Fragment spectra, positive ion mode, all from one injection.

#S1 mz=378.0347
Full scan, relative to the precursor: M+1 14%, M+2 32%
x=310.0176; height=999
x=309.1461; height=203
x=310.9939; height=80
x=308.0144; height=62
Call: Reads as inorganic or metal-containing ion. This scan alone may not settle the call. Confidence 0.78. RT 2141 s. CE 35.

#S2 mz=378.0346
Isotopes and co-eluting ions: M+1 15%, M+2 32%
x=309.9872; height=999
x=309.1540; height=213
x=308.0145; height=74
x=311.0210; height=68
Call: Reads as inorganic or metal-containing ion. This scan alone may not settle the call. Confidence 0.78. RT 2143 s. CE 35.

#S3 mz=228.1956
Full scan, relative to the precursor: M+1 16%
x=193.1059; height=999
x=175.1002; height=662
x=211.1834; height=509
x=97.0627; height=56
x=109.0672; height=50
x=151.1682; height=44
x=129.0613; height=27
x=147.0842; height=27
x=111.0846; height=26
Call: Ion formula probably C13H26NO2+. This scan alone may not settle the call. Much of the strong signal is not assigned to this ion. RT 2144 s. CE 35.

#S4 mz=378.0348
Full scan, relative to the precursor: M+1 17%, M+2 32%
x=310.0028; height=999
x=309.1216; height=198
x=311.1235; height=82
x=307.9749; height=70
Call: Reads as inorganic or metal-containing ion. This scan alone may not settle the call. Confidence 0.78. RT 2130 s. CE 35.

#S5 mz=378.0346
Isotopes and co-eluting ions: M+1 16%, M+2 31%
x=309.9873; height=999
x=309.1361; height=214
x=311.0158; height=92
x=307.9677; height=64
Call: Reads as inorganic or metal-containing ion. This scan alone may not settle the call. Confidence 0.78. RT 2137 s. CE 35.

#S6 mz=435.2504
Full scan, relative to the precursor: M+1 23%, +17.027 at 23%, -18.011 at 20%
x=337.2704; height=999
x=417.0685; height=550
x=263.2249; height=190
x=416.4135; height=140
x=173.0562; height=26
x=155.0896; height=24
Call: Probably LPA 18:2, C21H39O7P, as [M+H]+. This scan alone may not settle the call. Confidence 0.71. RT 2132 s. CE 35.
Peak formulas, by exact mass: 337.2704 = C21H37O3+ (loss of H3PO4)

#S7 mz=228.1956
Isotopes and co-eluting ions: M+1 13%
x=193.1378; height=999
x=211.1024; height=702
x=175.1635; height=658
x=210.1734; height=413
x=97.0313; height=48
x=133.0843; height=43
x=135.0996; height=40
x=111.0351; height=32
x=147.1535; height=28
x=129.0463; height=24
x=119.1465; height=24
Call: Ion formula probably C13H26NO2+. This scan alone may not settle the call. Much of the strong signal is not assigned to this ion. RT 2142 s. CE 35.

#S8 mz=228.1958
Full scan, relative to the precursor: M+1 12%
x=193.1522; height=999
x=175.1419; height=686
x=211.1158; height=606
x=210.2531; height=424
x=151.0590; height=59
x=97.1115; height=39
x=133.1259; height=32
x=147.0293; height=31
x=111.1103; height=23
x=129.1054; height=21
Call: Ion formula probably C13H26NO2+. This scan alone may not settle the call. Much of the strong signal is not assigned to this ion. RT 2136 s. CE 35.

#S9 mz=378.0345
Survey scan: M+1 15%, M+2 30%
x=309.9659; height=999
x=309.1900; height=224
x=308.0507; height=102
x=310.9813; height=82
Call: Reads as inorganic or metal-containing ion. This scan alone may not settle the call. Confidence 0.78. RT 2147 s. CE 35.

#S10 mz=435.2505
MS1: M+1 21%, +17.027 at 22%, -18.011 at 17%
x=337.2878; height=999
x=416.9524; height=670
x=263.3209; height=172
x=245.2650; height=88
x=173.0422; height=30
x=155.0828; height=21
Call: Ion formula probably C21H40O7P+. This scan alone may not settle the call. Much of the strong signal is not assigned to this ion. RT 2136 s. CE 35.

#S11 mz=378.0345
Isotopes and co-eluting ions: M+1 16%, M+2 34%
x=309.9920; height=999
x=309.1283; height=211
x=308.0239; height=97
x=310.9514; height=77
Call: Reads as inorganic or metal-containing ion. This scan alone may not settle the call. Confidence 0.78. RT 2145 s. CE 35.

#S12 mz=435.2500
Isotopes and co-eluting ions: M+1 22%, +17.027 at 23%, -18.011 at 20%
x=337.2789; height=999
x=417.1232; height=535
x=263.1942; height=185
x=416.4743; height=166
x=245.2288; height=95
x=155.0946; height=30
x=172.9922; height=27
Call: Ion formula probably C21H40O7P+. This scan alone may not settle the call. Much of the strong signal is not assigned to this ion. RT 2145 s. CE 35.

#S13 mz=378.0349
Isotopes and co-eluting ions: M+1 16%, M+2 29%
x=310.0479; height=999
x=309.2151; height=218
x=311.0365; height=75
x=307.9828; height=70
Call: Reads as inorganic or metal-containing ion. This scan alone may not settle the call. Confidence 0.78. RT 2131 s. CE 35.

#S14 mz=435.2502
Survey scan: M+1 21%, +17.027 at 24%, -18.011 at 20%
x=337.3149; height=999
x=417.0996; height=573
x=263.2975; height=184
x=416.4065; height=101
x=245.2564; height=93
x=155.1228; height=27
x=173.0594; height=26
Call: Ion formula probably C21H40O7P+. This scan alone may not settle the call. Much of the strong signal is not assigned to this ion. RT 2128 s. CE 35.

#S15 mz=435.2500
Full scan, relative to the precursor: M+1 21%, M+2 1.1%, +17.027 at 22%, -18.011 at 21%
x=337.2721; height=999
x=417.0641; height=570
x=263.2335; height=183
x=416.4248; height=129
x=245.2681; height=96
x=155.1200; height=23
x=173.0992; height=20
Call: Tentatively the lipid LPA 18:2 (C21H39O7P, [M+H]+). Confidence 0.56. RT 2144 s. CE 35.
Peak formulas, by exact mass: 337.2721 = C21H37O3+ (loss of H3PO4)

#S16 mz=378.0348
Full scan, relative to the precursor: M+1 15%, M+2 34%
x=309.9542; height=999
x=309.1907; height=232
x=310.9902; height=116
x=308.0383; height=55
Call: Reads as inorganic or metal-containing ion. This scan alone may not settle the call. Confidence 0.78. RT 2133 s. CE 35.

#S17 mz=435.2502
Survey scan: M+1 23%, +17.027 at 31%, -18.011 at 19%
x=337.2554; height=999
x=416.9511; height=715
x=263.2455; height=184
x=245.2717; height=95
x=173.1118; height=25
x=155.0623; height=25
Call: Ion formula probably C21H40O7P+. This scan alone may not settle the call. RT 2142 s. CE 35.

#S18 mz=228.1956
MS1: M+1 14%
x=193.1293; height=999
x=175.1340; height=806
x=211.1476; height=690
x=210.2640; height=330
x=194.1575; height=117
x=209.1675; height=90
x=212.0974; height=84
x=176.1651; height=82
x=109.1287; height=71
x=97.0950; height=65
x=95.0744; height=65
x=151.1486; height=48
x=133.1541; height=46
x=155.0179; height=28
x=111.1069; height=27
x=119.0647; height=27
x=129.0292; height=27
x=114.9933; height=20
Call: Ion formula probably C13H26NO2+. This scan alone may not settle the call. Much of the strong signal is not assigned to this ion. RT 2140 s. CE 35.

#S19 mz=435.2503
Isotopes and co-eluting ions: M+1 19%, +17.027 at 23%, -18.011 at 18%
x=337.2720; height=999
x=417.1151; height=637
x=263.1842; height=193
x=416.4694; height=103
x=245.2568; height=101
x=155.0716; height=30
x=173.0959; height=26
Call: Ion formula probably C21H40O7P+. This scan alone may not settle the call. RT 2130 s. CE 35.

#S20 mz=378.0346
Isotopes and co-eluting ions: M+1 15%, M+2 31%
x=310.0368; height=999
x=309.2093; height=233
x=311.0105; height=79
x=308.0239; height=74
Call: Reads as inorganic or metal-containing ion. This scan alone may not settle the call. Confidence 0.78. RT 2139 s. CE 35.

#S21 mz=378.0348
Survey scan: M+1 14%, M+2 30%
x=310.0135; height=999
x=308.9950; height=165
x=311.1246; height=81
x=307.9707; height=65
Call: Reads as inorganic or metal-containing ion. This scan alone may not settle the call. Confidence 0.78. RT 2128 s. CE 35.

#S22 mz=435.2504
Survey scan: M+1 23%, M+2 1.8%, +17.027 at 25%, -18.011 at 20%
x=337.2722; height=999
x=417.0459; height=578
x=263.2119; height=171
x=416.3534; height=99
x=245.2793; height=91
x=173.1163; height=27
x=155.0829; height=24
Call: Ion formula probably C21H40O7P+. Confidence 0.55. RT 2134 s. CE 35.
Peak formulas, by exact mass: 337.2722 = C21H37O3+ (loss of H3PO4)

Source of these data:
Listed for the study as a whole: Jatropha curcas, blank sample
Instrument: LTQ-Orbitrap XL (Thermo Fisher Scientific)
Run details: organism: Jatropha curcas; isolate: KDRI2022_SE15_JC0001; tissue: fruit; dev stage: stage 1 (female flower-buds)
Dataset: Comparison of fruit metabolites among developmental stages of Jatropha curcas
